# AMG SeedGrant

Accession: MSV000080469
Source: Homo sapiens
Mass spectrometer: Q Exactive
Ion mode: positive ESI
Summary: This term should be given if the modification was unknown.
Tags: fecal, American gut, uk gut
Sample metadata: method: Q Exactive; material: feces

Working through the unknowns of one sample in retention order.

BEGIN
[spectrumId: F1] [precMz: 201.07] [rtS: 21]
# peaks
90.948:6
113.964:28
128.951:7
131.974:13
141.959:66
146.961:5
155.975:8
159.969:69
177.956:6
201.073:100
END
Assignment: Likely inorganic or metal-containing ion. This scan alone may not settle the call. Confidence 0.78.

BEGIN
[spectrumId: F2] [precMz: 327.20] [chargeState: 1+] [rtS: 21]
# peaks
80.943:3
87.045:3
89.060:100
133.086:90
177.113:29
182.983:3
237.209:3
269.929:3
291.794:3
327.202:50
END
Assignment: Fragments with one fitting formula: 89.060 C4H9O2+. Formula: undetermined. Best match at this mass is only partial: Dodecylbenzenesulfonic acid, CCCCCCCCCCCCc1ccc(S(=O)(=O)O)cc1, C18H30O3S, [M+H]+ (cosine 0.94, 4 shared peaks).

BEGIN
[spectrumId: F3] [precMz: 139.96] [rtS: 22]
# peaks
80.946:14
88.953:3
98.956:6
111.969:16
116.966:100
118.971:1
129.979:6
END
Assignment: Likely inorganic or metal-containing ion. Confidence 0.80.
